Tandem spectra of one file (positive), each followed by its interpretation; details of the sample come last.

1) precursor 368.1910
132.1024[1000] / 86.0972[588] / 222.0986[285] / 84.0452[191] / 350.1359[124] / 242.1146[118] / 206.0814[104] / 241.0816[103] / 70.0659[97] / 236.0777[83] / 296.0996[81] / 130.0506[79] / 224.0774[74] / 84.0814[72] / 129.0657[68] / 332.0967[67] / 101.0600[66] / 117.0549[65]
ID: Tentative formulas, best first: C15H30NO9+ 0.66. Assuming C15H30NO9+: assigned ions: 296.0996 C10H18NO9+, 236.0777 C8H14NO7+, 224.0774 C7H14NO7+, 222.0986 C8H16NO6+, 117.0549 C5H9O3+, 101.0600 C5H9O2+. Retention 3.9 min.

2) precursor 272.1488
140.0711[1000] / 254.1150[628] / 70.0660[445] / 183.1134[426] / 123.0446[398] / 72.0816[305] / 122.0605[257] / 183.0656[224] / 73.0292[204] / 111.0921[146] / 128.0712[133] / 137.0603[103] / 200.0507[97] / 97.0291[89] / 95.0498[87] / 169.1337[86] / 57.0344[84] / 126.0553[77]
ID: Best ion formula, uncertain: C13H22NO5+. Estimated probability 0.72. Retention 3.9 min.
Peak formulas, by exact mass: 183.0656 = C9H11O4+ loss of C4H11NO; 140.0711 = C7H10NO2+; 137.0603 = C8H9O2+; 128.0712 = C6H10NO2+; 126.0553 = C6H8NO2+; 123.0446 = C7H7O2+; 122.0605 = C7H8NO+; 97.0291 = C5H5O2+; 95.0498 = C6H7O+; 73.0292 = C3H5O2+; 72.0816 = C4H10N+; 70.0660 = C4H8N+; 57.0344 = C3H5O+

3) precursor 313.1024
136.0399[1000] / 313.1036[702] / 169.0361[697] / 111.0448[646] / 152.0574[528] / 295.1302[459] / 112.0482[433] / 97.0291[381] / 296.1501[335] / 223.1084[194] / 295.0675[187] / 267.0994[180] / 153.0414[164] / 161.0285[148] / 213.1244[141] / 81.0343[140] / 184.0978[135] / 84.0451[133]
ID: Best ion formula, uncertain: C13H17N2O7+. Estimated probability 0.72. Retention 4.0 min.
Peak formulas, by exact mass: 313.1036 = C13H17N2O7+ precursor; 267.0994 = C12H15N2O5+ loss of CH2O2; 223.1084 = C11H15N2O3+ loss of C2H2O4; 213.1244 = C10H17N2O3+ loss of C3O4; 184.0978 = C9H14NO3+; 136.0399 = C7H6NO2+; 111.0448 = C6H7O2+; 97.0291 = C5H5O2+; 84.0451 = C4H6NO+; 81.0343 = C5H5O+

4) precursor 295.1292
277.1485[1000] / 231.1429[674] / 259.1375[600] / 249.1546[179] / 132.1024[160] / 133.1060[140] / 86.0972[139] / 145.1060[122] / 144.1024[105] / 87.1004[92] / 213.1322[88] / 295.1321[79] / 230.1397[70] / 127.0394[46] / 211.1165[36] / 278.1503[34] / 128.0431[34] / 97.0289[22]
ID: Fragments with one fitting formula: 144.1024 C7H14NO2+, 132.1024 C6H14NO2+, 86.0972 C5H12N+. Retention 4.0 min.

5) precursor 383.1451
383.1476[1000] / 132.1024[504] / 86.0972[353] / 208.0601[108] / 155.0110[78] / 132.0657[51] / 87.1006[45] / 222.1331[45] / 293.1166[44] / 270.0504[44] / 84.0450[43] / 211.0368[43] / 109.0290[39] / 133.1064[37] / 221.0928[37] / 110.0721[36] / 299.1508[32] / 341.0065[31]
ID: Fragments with one fitting formula: 132.1024 C6H14NO2+, 132.0657 C5H10NO3+, 110.0721 C5H8N3+, 109.0290 C6H5O2+, 86.0972 C5H12N+, 84.0450 C4H6NO+. Retention 4.0 min.

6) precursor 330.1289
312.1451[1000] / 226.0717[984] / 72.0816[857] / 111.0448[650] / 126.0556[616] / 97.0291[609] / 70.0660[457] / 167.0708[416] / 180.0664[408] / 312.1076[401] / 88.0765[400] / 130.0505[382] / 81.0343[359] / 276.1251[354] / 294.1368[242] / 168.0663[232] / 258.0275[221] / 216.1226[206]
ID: Fragments with one fitting formula: 168.0663 C8H10NO3+, 130.0505 C5H8NO3+, 126.0556 C6H8NO2+, 111.0448 C6H7O2+, 97.0291 C5H5O2+, 88.0765 C4H10NO+, 81.0343 C5H5O+, 72.0816 C4H10N+. Retention 4.0 min.

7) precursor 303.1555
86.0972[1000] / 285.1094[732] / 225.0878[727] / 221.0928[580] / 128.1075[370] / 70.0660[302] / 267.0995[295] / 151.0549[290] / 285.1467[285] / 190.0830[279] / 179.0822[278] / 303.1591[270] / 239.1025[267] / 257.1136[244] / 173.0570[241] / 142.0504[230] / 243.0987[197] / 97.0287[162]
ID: Neutral losses: H2O to 285.1467. Fragments with one fitting formula: 173.0570 C6H9N2O4+, 142.0504 C6H8NO3+, 128.1075 C7H14NO+, 97.0287 C5H5O2+, 86.0972 C5H12N+, 70.0660 C4H8N+. Retention 4.0 min.

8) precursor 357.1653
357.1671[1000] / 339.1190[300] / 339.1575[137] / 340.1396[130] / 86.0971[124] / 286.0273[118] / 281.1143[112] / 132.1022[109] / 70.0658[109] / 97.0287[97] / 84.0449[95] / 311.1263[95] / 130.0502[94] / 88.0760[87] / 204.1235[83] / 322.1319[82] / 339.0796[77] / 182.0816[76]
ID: Neutral losses: NH3 to 340.1396, H2O to 339.1575. Fragments with one fitting formula: 132.1022 C6H14NO2+, 130.0502 C5H8NO3+, 97.0287 C5H5O2+, 88.0760 C4H10NO+, 86.0971 C5H12N+, 84.0449 C4H6NO+, 70.0658 C4H8N+. Retention 4.0 min.

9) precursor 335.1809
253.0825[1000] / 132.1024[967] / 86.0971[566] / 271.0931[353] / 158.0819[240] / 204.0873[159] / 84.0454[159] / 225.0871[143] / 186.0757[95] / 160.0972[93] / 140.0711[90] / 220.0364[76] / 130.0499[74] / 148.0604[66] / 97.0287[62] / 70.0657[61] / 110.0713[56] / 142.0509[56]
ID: Neutral losses: C8H13NO5 to 132.1024. Fragments with one fitting formula: 160.0972 C7H14NO3+, 158.0819 C7H12NO3+, 142.0509 C6H8NO3+, 140.0711 C7H10NO2+, 132.1024 C6H14NO2+, 110.0713 C5H8N3+, 97.0287 C5H5O2+, 86.0971 C5H12N+, 70.0657 C4H8N+. Retention 4.0 min.

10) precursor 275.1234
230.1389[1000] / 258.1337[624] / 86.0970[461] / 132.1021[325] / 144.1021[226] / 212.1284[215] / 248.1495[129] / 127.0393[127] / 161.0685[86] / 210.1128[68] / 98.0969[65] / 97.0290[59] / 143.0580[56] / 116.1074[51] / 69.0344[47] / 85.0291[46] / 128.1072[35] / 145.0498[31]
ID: The ion is C11H19N2O6+. A better scan would help confirm this. Much of the strong signal is not assigned to this ion. Retention 4.0 min.

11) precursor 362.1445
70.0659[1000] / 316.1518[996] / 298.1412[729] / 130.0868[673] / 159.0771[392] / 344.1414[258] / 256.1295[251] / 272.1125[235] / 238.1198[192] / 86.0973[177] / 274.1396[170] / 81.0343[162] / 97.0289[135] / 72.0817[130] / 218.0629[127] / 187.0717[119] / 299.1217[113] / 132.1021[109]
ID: Fragments with one fitting formula: 159.0771 C6H11N2O3+, 132.1021 C6H14NO2+, 130.0868 C6H12NO2+, 97.0289 C5H5O2+, 86.0973 C5H12N+, 81.0343 C5H5O+, 70.0659 C4H8N+. Retention 4.0 min.

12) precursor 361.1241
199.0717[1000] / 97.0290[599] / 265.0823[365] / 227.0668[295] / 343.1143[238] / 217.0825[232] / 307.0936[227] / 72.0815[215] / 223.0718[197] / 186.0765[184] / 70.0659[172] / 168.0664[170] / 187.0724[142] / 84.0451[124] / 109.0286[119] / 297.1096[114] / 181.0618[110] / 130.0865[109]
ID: Likely formula C14H20N2O9 ([M+H]+, ion C14H21N2O9+). Estimated probability 0.86. Retention 4.0 min.
Peak formulas, by exact mass: 343.1143 = C14H19N2O8+ loss of H2O; 307.0936 = C14H15N2O6+ loss of 3 H2O; 297.1096 = C13H17N2O6+ loss of CH2O2 + H2O; 265.0823 = C12H13N2O5+ loss of C2H8O4; 227.0668 = C9H11N2O5+; 223.0718 = C10H11N2O4+; 217.0825 = C8H13N2O5+; 199.0717 = C8H11N2O4+; 187.0724 = C7H11N2O4+; 186.0765 = C8H12NO4+; 181.0618 = C8H9N2O3+; 168.0664 = C8H10NO3+; 130.0865 = C6H12NO2+; 109.0286 = C6H5O2+; 97.0290 = C5H5O2+; 84.0451 = C4H6NO+; 72.0815 = C4H10N+; 70.0659 = C4H8N+

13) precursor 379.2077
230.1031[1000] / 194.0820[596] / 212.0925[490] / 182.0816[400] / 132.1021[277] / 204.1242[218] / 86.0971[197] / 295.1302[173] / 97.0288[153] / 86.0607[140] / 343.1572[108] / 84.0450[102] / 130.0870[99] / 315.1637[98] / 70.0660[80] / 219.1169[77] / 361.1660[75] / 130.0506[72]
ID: Tentative formulas, best first: C16H31N2O8+ 0.23. Fragments with one fitting formula: 132.1021 C6H14NO2+, 130.0870 C6H12NO2+, 130.0506 C5H8NO3+, 97.0288 C5H5O2+, 86.0971 C5H12N+, 86.0607 C4H8NO+, 84.0450 C4H6NO+. Retention 4.0 min.

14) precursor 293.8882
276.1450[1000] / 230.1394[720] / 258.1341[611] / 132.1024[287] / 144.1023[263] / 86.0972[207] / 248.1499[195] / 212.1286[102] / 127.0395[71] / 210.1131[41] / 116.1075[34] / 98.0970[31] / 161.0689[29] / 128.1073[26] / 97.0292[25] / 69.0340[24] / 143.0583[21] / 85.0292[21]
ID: Fragments with one fitting formula: 86.0972 C5H12N+. Retention 4.0 min.

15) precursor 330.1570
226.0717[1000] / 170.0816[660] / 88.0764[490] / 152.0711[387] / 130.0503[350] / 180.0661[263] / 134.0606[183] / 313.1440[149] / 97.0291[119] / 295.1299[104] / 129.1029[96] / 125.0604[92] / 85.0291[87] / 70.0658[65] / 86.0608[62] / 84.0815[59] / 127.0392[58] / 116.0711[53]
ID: Fragments with one fitting formula: 170.0816 C8H12NO3+, 152.0711 C8H10NO2+, 130.0503 C5H8NO3+, 129.1029 C6H13N2O+, 127.0392 C6H7O3+, 125.0604 C7H9O2+, 116.0711 C5H10NO2+, 97.0291 C5H5O2+, 88.0764 C4H10NO+, 86.0608 C4H8NO+, 85.0291 C4H5O2+, 84.0815 C5H10N+, 70.0658 C4H8N+. Retention 4.0 min.

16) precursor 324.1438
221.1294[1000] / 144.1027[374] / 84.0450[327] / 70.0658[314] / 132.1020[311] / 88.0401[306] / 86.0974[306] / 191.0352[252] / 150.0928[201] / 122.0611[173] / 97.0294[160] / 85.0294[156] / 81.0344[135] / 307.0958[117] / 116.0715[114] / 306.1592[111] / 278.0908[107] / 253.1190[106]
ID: Fragments with one fitting formula: 144.1027 C7H14NO2+, 122.0611 C7H8NO+, 116.0715 C5H10NO2+, 97.0294 C5H5O2+, 88.0401 C3H6NO2+, 86.0974 C5H12N+, 84.0450 C4H6NO+, 81.0344 C5H5O+, 70.0658 C4H8N+. Retention 4.0 min.

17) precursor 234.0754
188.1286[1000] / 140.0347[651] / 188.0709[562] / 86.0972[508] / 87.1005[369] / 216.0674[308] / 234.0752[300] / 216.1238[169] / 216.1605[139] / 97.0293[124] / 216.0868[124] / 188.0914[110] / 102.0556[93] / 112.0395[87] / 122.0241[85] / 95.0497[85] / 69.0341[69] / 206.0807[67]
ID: The ion is C12H12NO4+. Retention 4.0 min.

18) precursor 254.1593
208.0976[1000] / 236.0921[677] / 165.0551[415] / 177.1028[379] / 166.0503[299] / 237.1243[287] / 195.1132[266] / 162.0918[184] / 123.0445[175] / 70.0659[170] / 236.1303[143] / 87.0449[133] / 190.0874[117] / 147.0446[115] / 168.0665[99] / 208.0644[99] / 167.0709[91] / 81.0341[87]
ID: Fragments with one fitting formula: 81.0341 C5H5O+, 70.0659 C4H8N+. Retention 4.0 min.

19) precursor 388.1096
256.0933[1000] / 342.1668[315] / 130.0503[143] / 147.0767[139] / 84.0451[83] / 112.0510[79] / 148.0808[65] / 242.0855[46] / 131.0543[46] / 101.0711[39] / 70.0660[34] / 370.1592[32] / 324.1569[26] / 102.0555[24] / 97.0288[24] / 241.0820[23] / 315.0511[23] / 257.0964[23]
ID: Fragments with one fitting formula: 147.0767 C5H11N2O3+, 130.0503 C5H8NO3+, 112.0510 C4H6N3O+, 84.0451 C4H6NO+. Retention 4.0 min.

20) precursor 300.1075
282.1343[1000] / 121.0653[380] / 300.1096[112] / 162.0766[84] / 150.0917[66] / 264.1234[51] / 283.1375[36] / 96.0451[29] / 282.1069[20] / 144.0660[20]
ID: The ion is C13H18NO7+. This ion alone may not settle the call. Much of the strong signal is not assigned to this ion. Retention 4.1 min.

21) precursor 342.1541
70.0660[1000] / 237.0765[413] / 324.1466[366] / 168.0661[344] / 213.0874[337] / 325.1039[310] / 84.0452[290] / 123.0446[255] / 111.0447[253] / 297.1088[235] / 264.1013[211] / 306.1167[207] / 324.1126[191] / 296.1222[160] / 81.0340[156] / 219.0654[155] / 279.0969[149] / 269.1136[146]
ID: Tentative formulas, best first: C16H24NO7+ 0.92. The first would be C16H23NO7 as [M+H]+. Assuming C16H24NO7+: peaks explained: 324.1466 C16H22NO6+, 237.0765 C12H13O5+, 168.0661 C8H10NO3+, 123.0446 C7H7O2+, 111.0447 C6H7O2+, 84.0452 C4H6NO+, 81.0340 C5H5O+, 70.0660 C4H8N+. Retention 4.1 min.

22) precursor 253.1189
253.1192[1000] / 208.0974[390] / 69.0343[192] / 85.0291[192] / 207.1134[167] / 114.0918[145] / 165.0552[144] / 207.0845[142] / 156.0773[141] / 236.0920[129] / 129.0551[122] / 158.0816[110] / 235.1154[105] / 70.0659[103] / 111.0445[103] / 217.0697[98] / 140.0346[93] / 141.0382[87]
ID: Best ion formula, uncertain: C12H17N2O4+. Estimated probability 0.84. Retention 4.1 min.
Peak formulas, by exact mass: 253.1192 = C12H17N2O4+ precursor; 236.0920 = C12H14NO4+ loss of NH3; 208.0974 = C11H14NO3+ loss of CH3NO; 207.1134 = C11H15N2O2+ loss of CH2O2; 165.0552 = C9H9O3+ loss of C3H8N2O; 158.0816 = C7H12NO3+ loss of C5H5NO; 140.0346 = C6H6NO3+; 129.0551 = C6H9O3+; 114.0918 = C6H12NO+; 111.0445 = C6H7O2+; 85.0291 = C4H5O2+; 70.0659 = C4H8N+; 69.0343 = C4H5O+

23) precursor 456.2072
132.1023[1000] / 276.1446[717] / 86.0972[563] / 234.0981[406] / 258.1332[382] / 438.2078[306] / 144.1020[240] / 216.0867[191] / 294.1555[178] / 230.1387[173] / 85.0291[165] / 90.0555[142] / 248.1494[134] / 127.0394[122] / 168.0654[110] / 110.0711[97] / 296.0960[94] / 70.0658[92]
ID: Likely formula C18H33NO12 ([M+H]+, ion C18H34NO12+). Estimated probability 0.82. Retention 4.1 min.
Peak formulas, by exact mass: 294.1555 = C12H24NO7+; 276.1446 = C12H22NO6+; 234.0981 = C9H16NO6+; 216.0867 = C9H14NO5+; 168.0654 = C8H10NO3+; 144.1020 = C7H14NO2+; 132.1023 = C6H14NO2+; 127.0394 = C6H7O3+; 90.0555 = C3H8NO2+; 86.0972 = C5H12N+; 85.0291 = C4H5O2+; 70.0658 = C4H8N+

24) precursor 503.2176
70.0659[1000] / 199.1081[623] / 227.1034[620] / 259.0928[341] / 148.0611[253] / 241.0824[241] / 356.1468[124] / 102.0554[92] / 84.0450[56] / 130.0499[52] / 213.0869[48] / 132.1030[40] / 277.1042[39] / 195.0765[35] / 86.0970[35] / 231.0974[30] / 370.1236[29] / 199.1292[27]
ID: Fragments with one fitting formula: 148.0611 C5H10NO4+, 130.0499 C5H8NO3+, 102.0554 C4H8NO2+, 84.0450 C4H6NO+, 70.0659 C4H8N+. Retention 4.1 min.

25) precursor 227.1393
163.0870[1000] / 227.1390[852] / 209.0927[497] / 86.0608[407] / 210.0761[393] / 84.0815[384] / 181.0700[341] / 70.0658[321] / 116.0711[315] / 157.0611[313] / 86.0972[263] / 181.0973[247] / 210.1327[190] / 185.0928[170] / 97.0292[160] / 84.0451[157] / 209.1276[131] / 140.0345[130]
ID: Likely formula C11H18N2O3 ([M+H]+, ion C11H19N2O3+). Estimated probability 0.72. Retention 4.1 min.
Peak formulas, by exact mass: 227.1390 = C11H19N2O3+ precursor; 185.0928 = C8H13N2O3+ loss of C3H6; 181.0973 = C9H13N2O2+ loss of C2H6O; 163.0870 = C9H11N2O+ loss of C2H8O2; 157.0611 = C6H9N2O3+ loss of C5H10; 140.0345 = C6H6NO3+ loss of C5H13N; 116.0711 = C5H10NO2+; 97.0292 = C5H5O2+; 86.0972 = C5H12N+; 86.0608 = C4H8NO+; 84.0815 = C5H10N+; 84.0451 = C4H6NO+; 70.0658 = C4H8N+

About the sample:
Source given for the study: cereal vinegar sediment (food)
Acquired on: Q Exactive HF-X
Study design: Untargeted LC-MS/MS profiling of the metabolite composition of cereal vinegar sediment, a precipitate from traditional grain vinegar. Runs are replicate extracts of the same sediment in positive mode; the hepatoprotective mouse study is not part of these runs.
Material: cereal vinegar sediment
Method: positive mode, HSS T3, Q Exactive HF-X
Extract: 80% methanol
Study: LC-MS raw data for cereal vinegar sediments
Keywords: cereal vinegar sediment, LC-MS
